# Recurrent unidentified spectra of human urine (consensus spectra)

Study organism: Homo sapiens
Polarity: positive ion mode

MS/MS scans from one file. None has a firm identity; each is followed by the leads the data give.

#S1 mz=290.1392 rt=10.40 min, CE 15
large [>40%]: 290.1392 [C16H20NO4+ (precursor)]
medium [10-40%]: 168.1023 [C9H14NO2+ (loss of C7H6O2)]
small [<10%]: 148.0759 [C9H10NO+ (loss of C7H10O3)] 158.9861 246.0245 264.0350 266.0345 267.0372 267.0578 272.1279 [C16H18NO3+ (loss of H2O)] 285.0479
-> [M+H]+ of C16H19NO4; best candidate, uncertain: Norcocaine, COC(=O)C1C2CCC(CC1OC(=O)c1ccccc1)N2. Class: Benzene and substituted derivatives.
Candidates for C16H19NO4 [M+H]+, with the chance of each: Norcocaine, COC(=O)C1C2CCC(CC1OC(=O)c1ccccc1)N2, p=0.56; Benzoylecgonine, CN1C2CCC1C(C(=O)O)C(OC(=O)c1ccccc1)C2, p=0.29; COC(=O)C1C2CCC(CC1C(=O)Oc1ccccc1)N2, p=0.03; none of these, p=0.12

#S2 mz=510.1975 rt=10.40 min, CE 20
large [>40%]: 334.1652 [C18H24NO5+ (loss of C6H8O6)] 510.1974 [C24H32NO11+ (precursor)]
medium [10-40%]: 196.1334 [C11H18NO2+]
-> Tentative composition C24H32NO11+.

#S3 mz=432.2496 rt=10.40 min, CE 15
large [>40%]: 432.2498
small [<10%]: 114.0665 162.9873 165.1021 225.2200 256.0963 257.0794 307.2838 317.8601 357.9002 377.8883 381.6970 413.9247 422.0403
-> Low-mass fragments fit 165.1021 C9H13N2O+, 114.0665 C4H8N3O+. No confident formula. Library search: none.

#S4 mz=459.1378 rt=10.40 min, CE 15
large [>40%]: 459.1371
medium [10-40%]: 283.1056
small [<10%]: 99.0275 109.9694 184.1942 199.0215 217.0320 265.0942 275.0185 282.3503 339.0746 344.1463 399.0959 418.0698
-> Losses from the precursor: C6H8O6 to 283.1056. Ranked ion formulas (unconfirmed): C20H24N2NaO9+ (score 0.55, explains 69%). The first would be C20H24N2O9 as [M+Na]+. Under C20H24N2NaO9+: fragment formulas: 283.1056 C14H16N2NaO3+, 275.0185 C13H7O7+, 265.0942 C14H14N2NaO2+, 217.0320 C6H10NaO7+, 199.0215 C6H8NaO6+. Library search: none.

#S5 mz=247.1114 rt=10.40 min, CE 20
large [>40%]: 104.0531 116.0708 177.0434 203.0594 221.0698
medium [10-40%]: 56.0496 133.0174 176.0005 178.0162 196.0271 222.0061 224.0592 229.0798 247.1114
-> Tentative composition C10H19N2O3S+.

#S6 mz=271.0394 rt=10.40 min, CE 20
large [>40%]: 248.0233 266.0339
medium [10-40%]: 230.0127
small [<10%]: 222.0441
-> Likely metal adduct ion.

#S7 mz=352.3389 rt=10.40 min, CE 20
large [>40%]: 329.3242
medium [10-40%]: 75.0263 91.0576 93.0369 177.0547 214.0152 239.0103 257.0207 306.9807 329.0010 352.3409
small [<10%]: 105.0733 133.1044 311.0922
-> No confident formula. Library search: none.

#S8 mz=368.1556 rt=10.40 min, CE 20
large [>40%]: 157.0860 [C8H13O3+] 175.0966 [C8H15O4+ (loss of C6H11NO6)] 227.1044
medium [10-40%]: 191.0704 [C11H11O3+ (loss of C3H15NO7)] 192.0739 350.1601
small [<10%]: 144.0657 177.0545 182.0814 192.1021 [C11H14NO2+ (loss of C3H12O8)] 245.1162 288.0342 307.0620 350.0349
-> Likely formula C14H22O10 ([M+NH4]+, ion C14H26NO10+).

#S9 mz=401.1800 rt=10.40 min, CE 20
large [>40%]: 207.1385 [C13H19O2+ (loss of C6H10O7)]
medium [10-40%]: 95.0860 [C7H11+] 116.0707 135.1171 [C10H15+] 149.0964 [C10H13O+] 161.1328 [C12H17+] 163.1120 [C11H15O+] 189.1281 [C13H17O+] 225.1107
small [<10%]: 85.0650 [C5H9O+] 86.0966 113.0597 [C6H9O2+] 123.0809 [C8H11O+] 258.1451
-> Likely formula C19H28O9 ([M+H]+, ion C19H29O9+).

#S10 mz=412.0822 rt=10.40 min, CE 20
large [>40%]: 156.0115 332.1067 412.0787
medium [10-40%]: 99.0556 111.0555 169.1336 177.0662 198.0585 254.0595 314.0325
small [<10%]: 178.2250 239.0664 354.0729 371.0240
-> Low-mass fragments fit 169.1336 C9H17N2O+, 111.0555 C5H7N2O+, 99.0556 C4H7N2O+. No confident formula. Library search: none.

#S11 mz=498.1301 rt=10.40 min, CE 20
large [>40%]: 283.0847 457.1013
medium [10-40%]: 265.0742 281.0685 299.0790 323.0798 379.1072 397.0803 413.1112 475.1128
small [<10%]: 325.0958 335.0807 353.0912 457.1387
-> Likely iron adduct ion: FeC17H32NO12+.

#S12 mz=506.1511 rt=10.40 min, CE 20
large [>40%]: 137.0599 [C8H9O2+]
medium [10-40%]: 141.0182 [C6H5O4+] 205.0971 302.0985 312.1259 313.0919 [C14H17O8+ (loss of C6H11NO6)] 330.1361
small [<10%]: 122.0273 159.0286 [C6H7O5+] 173.0559 177.0398 [C6H9O6+] 224.9690 330.1167 334.1386
-> Tentative composition C20H28NO14+.

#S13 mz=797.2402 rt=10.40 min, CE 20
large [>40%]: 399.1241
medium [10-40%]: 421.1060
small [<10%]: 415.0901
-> Tentative composition C36H37N12O6S2+.

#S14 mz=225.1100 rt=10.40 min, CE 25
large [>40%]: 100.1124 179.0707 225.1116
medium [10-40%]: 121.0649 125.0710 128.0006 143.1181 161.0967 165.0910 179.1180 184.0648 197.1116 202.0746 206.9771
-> Low-mass fragments fit 143.1181 C7H15N2O+. No confident formula. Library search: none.

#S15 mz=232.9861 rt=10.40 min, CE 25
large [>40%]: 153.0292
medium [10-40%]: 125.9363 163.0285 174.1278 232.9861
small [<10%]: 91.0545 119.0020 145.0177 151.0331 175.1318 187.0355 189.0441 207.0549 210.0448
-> Losses from the precursor: SO3 to 153.0292. No confident formula. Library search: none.

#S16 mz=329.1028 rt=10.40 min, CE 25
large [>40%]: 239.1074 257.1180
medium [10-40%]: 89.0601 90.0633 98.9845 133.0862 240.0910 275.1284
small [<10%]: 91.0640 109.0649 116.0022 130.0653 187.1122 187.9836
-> Low-mass fragments fit 133.0862 C6H13O3+, 130.0653 C9H8N+, 109.0649 C7H9O+, 89.0601 C4H9O2+. No confident formula. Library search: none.

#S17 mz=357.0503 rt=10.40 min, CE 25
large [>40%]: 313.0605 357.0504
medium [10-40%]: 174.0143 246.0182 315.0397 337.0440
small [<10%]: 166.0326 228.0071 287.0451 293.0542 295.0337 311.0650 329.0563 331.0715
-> Losses from the precursor: HF to 337.0440, C2H2O to 315.0397, CO2 to 313.0605, C5H7NO3 to 228.0071. Ranked ion formulas (unconfirmed): C15H18ClN2O2S2+ (score 0.17, explains 72%). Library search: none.

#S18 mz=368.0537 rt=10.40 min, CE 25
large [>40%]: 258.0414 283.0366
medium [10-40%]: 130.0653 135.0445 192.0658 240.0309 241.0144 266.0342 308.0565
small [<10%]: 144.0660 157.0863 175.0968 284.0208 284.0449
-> Low-mass fragments fit 157.0863 C8H13O3+, 144.0660 C6H10NO3+, 130.0653 C9H8N+. No confident formula. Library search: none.

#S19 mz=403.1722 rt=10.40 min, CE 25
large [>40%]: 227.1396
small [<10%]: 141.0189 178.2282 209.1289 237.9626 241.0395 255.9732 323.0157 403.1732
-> Losses from the precursor: C6H8O6 to 227.1396. Low-mass fragments fit 141.0189 C6H5O4+. Ranked ion formulas (unconfirmed): C17H27N2O9+ (score 0.10, explains 46%). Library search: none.

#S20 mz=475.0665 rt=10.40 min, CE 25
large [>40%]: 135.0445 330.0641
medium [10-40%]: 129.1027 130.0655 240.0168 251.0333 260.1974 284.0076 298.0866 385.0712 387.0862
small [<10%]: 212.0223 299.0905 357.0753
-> Low-mass fragments fit 130.0655 C9H8N+, 129.1027 C6H13N2O+. No confident formula. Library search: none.

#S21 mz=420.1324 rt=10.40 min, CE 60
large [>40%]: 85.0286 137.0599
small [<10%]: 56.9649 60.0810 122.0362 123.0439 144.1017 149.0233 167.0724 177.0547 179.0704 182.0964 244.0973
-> Low-mass fragments fit 149.0233 C8H5O3+, 137.0599 C8H9O2+, 85.0286 C4H5O2+, 60.0810 C3H10N+. Ranked ion formulas (unconfirmed): C20H23ClN3O5+ (score 0.49, explains 89%). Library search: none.

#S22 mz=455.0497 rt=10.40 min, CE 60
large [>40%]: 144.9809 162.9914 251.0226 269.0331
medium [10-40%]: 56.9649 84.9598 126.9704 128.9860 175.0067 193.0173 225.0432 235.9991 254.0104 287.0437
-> Likely metal adduct ion.

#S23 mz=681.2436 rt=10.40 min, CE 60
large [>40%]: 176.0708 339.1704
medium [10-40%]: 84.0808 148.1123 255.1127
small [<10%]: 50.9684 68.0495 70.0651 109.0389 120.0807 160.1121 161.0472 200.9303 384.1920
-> Low-mass fragments fit 160.1121 C11H14N+, 148.1123 C10H14N+, 120.0807 C8H10N+, 84.0808 C5H10N+, 70.0651 C4H8N+, 68.0495 C4H6N+. No confident formula. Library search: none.

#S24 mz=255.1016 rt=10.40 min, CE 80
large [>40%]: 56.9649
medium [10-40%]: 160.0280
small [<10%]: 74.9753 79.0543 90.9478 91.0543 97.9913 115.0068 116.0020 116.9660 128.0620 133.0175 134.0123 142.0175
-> Low-mass fragments fit 91.0543 C7H7+, 79.0543 C6H7+. No confident formula. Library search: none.

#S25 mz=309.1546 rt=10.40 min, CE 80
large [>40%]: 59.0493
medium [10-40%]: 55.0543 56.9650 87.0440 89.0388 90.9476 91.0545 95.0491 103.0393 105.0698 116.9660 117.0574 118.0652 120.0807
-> Low-mass fragments fit 120.0807 C8H10N+, 118.0652 C8H8N+, 105.0698 C8H9+, 103.0393 C4H7O3+, 95.0491 C6H7O+, 91.0545 C7H7+, 89.0388 C7H5+, 87.0440 C4H7O2+, 59.0493 C3H7O+, 55.0543 C4H7+. No confident formula. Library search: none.

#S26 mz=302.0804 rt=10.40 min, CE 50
large [>40%]: 125.0231 [C6H5O3+ (loss of C5H11N3O2S)] 131.0636 [C5H11N2S+ (loss of C6H5NO5)]
medium [10-40%]: 56.0492 [C3H6N+] 97.0282 [C5H5O2+]
small [<10%]: 79.0176 [C5H3O+] 81.0332 85.0394 [C3H5N2O+] 88.0213 90.0370 [C3H8NS+] 97.0758 [C5H9N2+] 100.0213 107.0490 112.0867 126.0264
-> [M+H]+ of C11H15N3O5S; best candidate, uncertain: CNC(=C[N+](=O)[O-])NCCSCc1ccc(C(=O)O)o1.
Candidates for C11H15N3O5S [M+H]+, with the chance of each: CNC(=C[N+](=O)[O-])NCCSCc1ccc(C(=O)O)o1, p=0.70; none of these, p=0.30

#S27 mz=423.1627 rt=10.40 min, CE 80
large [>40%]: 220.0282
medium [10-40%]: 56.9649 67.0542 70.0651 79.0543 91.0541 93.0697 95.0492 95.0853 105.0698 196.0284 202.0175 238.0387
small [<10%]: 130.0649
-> Low-mass fragments fit 130.0649 C9H8N+, 105.0698 C8H9+, 95.0853 C7H11+, 95.0492 C6H7O+, 93.0697 C7H9+, 91.0541 C7H7+, 79.0543 C6H7+, 70.0651 C4H8N+, 67.0542 C5H7+. No confident formula. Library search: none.

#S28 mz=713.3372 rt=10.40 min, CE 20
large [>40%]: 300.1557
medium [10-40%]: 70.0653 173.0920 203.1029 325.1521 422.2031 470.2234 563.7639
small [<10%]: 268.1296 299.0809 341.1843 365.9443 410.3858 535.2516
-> Low-mass fragments fit 173.0920 C7H13N2O3+, 70.0653 C4H8N+. No confident formula. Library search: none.

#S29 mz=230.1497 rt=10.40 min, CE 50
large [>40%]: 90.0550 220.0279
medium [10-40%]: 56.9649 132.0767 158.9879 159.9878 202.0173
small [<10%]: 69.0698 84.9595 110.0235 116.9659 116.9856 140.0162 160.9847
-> Likely formula C10H19N3O3 ([M+H]+, ion C10H20N3O3+). Some main peaks are unassigned, so the spectrum may be mixed.
